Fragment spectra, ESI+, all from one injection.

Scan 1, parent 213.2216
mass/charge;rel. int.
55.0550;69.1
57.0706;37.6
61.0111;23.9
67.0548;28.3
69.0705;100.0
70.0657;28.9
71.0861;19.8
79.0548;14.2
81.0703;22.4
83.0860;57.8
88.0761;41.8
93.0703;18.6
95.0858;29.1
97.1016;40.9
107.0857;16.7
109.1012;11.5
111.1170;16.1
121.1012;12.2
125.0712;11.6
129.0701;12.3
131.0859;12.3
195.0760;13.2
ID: By mass alone: 111.1170 C8H15+, 97.1016 C7H13+, 83.0860 C6H11+, 71.0861 C5H11+, 69.0705 C5H9+, 57.0706 C4H9+, 55.0550 C4H7+. Retention time: 0.1 min.

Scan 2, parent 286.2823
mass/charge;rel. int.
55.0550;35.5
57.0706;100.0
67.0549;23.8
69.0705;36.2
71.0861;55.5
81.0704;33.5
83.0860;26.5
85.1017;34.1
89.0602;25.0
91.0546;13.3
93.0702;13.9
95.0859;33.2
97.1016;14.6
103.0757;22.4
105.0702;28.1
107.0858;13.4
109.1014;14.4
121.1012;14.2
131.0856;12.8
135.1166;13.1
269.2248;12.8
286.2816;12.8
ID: By mass alone: 85.1017 C6H13+, 83.0860 C6H11+, 81.0704 C6H9+, 71.0861 C5H11+, 69.0705 C5H9+, 67.0549 C5H7+, 57.0706 C4H9+, 55.0550 C4H7+. Retention time: 0.1 min.

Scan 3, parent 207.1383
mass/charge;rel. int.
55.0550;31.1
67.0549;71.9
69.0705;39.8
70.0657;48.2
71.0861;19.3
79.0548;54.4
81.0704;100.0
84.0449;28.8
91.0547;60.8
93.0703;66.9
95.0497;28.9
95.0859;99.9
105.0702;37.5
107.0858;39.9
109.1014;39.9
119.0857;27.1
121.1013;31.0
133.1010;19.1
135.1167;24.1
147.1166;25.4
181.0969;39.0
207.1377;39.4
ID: Losses from the precursor: C2H4O2 to 147.1166. By mass alone: 147.1166 C11H15+, 135.1167 C10H15+, 133.1010 C10H13+, 121.1013 C9H13+, 119.0857 C9H11+, 109.1014 C8H13+, 107.0858 C8H11+, 105.0702 C8H9+, 95.0859 C7H11+, 95.0497 C6H7O+, 93.0703 C7H9+, 91.0547 C7H7+, 81.0704 C6H9+, 79.0548 C6H7+, 71.0861 C5H11+, 70.0657 C4H8N+, 69.0705 C5H9+, 67.0549 C5H7+, 55.0550 C4H7+. Retention time: 0.1 min.

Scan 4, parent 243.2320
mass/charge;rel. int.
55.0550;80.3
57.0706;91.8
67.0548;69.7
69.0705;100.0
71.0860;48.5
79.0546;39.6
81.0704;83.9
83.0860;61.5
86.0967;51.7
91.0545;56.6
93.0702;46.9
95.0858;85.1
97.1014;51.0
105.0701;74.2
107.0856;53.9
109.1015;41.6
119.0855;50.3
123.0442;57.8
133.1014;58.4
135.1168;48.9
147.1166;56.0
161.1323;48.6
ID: By mass alone: 97.1014 C7H13+, 83.0860 C6H11+, 71.0860 C5H11+, 69.0705 C5H9+, 57.0706 C4H9+, 55.0550 C4H7+. Retention time: 0.1 min.

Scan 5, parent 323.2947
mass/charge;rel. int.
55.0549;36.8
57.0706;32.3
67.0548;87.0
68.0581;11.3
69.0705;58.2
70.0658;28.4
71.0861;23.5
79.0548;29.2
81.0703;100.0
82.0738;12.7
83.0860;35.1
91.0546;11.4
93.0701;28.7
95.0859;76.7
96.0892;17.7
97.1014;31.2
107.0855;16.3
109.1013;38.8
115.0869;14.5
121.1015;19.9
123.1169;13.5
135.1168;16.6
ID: By mass alone: 135.1168 C10H15+, 123.1169 C9H15+, 121.1015 C9H13+, 115.0869 C5H11N2O+, 109.1013 C8H13+, 107.0855 C8H11+, 97.1014 C7H13+, 95.0859 C7H11+, 93.0701 C7H9+, 91.0546 C7H7+, 83.0860 C6H11+, 81.0703 C6H9+, 79.0548 C6H7+, 71.0861 C5H11+, 70.0658 C4H8N+, 69.0705 C5H9+, 67.0548 C5H7+, 57.0706 C4H9+, 55.0549 C4H7+. Retention time: 0.1 min.

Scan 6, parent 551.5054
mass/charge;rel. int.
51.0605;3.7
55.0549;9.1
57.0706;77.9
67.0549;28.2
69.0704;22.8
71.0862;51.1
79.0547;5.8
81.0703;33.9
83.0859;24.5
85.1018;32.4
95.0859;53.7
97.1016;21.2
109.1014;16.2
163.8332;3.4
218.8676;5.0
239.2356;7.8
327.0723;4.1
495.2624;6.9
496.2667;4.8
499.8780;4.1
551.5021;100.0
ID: Ion formula probably C35H67O4+. Retention time: 0.2 min.
Peaks:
  551.5021 = C35H67O4+ precursor
  109.1014 = C8H13+
  97.1016 = C7H13+
  95.0859 = C7H11+
  85.1018 = C6H13+
  83.0859 = C6H11+
  81.0703 = C6H9+
  79.0547 = C6H7+
  71.0862 = C5H11+
  69.0704 = C5H9+
  67.0549 = C5H7+
  57.0706 = C4H9+
  55.0549 = C4H7+

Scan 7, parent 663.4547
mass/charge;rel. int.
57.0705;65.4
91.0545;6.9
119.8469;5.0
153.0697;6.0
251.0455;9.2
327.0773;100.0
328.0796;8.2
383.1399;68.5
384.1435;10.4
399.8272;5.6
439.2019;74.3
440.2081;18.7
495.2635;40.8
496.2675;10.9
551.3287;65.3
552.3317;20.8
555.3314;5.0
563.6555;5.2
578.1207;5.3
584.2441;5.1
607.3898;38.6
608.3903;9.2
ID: [M+H]+ of C42H63O4P, probably Tris(2,4-di-tert-butylphenyl)phosphate, CC(C)(C)c1ccc(OP(=O)(Oc2ccc(C(C)(C)C)cc2C(C)(C)C)Oc2ccc(C(C)(C)C)cc2C(C)(C)C)c(C(C)(C)C)c1. Likely class: Organic phosphoric acids and derivatives. This scan alone may not settle the call. Confidence 0.78. Retention time: 0.2 min.
Peaks:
  607.3898 = C38H56O4P+
  551.3287 = C34H48O4P+
  383.1399 = C22H24O4P+
  327.0773 = C18H16O4P+
  153.0697 = C12H9+
  91.0545 = C7H7+
  57.0705 = C4H9+ (*C(C)(C)C)
Chance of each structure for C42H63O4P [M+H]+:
  Tris(2,4-di-tert-butylphenyl)phosphate, CC(C)(C)c1ccc(OP(=O)(Oc2ccc(C(C)(C)C)cc2C(C)(C)C)Oc2ccc(C(C)(C)C)cc2C(C)(C)C)c(C(C)(C)C)c1, p=78%
  none of these, p=22%

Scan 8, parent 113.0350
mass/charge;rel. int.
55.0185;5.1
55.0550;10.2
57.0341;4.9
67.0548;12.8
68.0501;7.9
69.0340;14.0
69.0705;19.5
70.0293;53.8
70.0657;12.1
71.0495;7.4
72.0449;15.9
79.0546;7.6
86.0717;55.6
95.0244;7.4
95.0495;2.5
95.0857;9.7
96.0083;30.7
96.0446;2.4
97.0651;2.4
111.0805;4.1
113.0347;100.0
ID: Ion formula C4H5N2O2+; adduct and structure open. Retention time: 0.2 min.

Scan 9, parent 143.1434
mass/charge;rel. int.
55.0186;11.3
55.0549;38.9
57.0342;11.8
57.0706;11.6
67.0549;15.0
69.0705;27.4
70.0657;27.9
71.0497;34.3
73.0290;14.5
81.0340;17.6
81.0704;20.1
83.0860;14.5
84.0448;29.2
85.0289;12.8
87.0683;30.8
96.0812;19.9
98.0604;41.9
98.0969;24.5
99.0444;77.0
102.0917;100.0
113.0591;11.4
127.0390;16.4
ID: By mass alone: 98.0969 C6H12N+, 83.0860 C6H11+, 71.0497 C4H7O+, 70.0657 C4H8N+, 69.0705 C5H9+, 57.0706 C4H9+, 57.0342 C3H5O+, 55.0549 C4H7+. Retention time: 0.2 min.

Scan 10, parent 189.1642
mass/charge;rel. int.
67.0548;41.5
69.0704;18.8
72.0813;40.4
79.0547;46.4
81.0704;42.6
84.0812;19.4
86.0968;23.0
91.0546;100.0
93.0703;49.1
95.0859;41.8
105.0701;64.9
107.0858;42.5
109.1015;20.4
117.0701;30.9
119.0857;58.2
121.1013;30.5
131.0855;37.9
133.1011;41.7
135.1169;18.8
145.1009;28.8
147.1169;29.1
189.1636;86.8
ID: Losses from the precursor: C3H6 to 147.1169, C4H8 to 133.1011, C5H8 to 121.1013. By mass alone: 147.1169 C11H15+, 145.1009 C11H13+, 135.1169 C10H15+, 133.1011 C10H13+, 131.0855 C10H11+, 121.1013 C9H13+, 119.0857 C9H11+, 117.0701 C9H9+, 109.1015 C8H13+, 107.0858 C8H11+, 105.0701 C8H9+, 95.0859 C7H11+, 93.0703 C7H9+, 91.0546 C7H7+, 81.0704 C6H9+, 79.0547 C6H7+, 69.0704 C5H9+, 67.0548 C5H7+. Retention time: 0.2 min.

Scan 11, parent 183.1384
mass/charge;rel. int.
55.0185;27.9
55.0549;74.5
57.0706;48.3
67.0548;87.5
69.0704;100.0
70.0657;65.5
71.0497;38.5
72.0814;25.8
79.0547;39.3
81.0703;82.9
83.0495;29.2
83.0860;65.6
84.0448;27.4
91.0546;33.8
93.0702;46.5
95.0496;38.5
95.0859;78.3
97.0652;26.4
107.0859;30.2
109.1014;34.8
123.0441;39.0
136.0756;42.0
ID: By mass alone: 109.1014 C8H13+, 107.0859 C8H11+, 97.0652 C6H9O+, 95.0859 C7H11+, 95.0496 C6H7O+, 93.0702 C7H9+, 83.0860 C6H11+, 83.0495 C5H7O+, 81.0703 C6H9+, 79.0547 C6H7+, 71.0497 C4H7O+, 69.0704 C5H9+, 67.0548 C5H7+, 57.0706 C4H9+, 55.0549 C4H7+, 55.0185 C3H3O+. Retention time: 0.2 min.

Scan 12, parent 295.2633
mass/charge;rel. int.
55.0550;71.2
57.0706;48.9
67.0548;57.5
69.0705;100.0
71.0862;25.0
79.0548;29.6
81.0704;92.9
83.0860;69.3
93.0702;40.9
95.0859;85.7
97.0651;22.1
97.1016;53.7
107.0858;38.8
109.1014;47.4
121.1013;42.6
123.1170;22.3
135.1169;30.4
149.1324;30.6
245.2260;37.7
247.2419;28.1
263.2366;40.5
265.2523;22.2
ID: Tentatively the lipid FA 18:1;O methyl ester (C19H36O3, [M+H-H2O]+). Confidence 0.66. Retention time: 0.2 min.
Peaks:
  265.2523 = C18H33O+
  263.2366 = C18H31O+
  247.2419 = C18H31+
  245.2260 = C18H29+
  149.1324 = C11H17+
  135.1169 = C10H15+
  123.1170 = C9H15+
  121.1013 = C9H13+
  109.1014 = C8H13+
  107.0858 = C8H11+
  97.1016 = C7H13+
  97.0651 = C6H9O+
  95.0859 = C7H11+
  93.0702 = C7H9+
  83.0860 = C6H11+
  81.0704 = C6H9+
  79.0548 = C6H7+
  71.0862 = C5H11+
  69.0705 = C5H9+
  67.0548 = C5H7+
  57.0706 = C4H9+
  55.0550 = C4H7+

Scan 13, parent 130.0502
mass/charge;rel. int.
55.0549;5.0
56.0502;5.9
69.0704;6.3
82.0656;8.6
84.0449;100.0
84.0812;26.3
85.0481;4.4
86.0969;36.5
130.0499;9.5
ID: Likely Pyroglutamic acid, O=C1CCC(C(=O)O)N1 or a close isomer (C5H7NO3, [M+H]+). Likely class: Carboxylic acids and derivatives. Confidence 0.76. Retention time: 0.2 min.
Peaks:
  130.0499 = C5H8NO3+ precursor
  84.0449 = C4H6NO+
  56.0502 = C3H6N+
  55.0549 = C4H7+
Chance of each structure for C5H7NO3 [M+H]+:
  Pyroglutamic acid, O=C1CCC(C(=O)O)N1, p=38%
  4-hydroxy-2,3-dihydro-1H-pyrrole-2-carboxylic acid, O=C(O)C1CC(O)=CN1, p=3%
  none of these, p=59%

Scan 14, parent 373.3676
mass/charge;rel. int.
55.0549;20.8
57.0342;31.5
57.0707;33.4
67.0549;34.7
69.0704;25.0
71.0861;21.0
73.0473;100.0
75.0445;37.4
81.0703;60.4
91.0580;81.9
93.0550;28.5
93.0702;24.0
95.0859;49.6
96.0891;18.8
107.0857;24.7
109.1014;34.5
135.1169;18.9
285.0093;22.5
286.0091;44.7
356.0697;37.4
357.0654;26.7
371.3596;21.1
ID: By mass alone: 135.1169 C10H15+, 109.1014 C8H13+, 107.0857 C8H11+, 95.0859 C7H11+, 93.0702 C7H9+, 93.0550 C3H9O3+, 81.0703 C6H9+, 75.0445 C3H7O2+, 71.0861 C5H11+, 69.0704 C5H9+, 67.0549 C5H7+, 57.0707 C4H9+, 57.0342 C3H5O+, 55.0549 C4H7+. Retention time: 0.2 min.

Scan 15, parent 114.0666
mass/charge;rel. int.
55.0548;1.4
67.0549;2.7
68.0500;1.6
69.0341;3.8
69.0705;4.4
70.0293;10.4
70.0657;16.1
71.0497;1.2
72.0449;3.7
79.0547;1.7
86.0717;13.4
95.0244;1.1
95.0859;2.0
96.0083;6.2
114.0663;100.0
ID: Ion C4H8N3O+, likely [M+H]+ of C4H7N3O; structure open. Retention time: 0.2 min.

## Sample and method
Species: Mus musculus
MS platform: Q Exactive Plus
Time: 10 days of treatment
Treatment: vehicle
Material: large intestine tissue
Intestine segment position: C
Health: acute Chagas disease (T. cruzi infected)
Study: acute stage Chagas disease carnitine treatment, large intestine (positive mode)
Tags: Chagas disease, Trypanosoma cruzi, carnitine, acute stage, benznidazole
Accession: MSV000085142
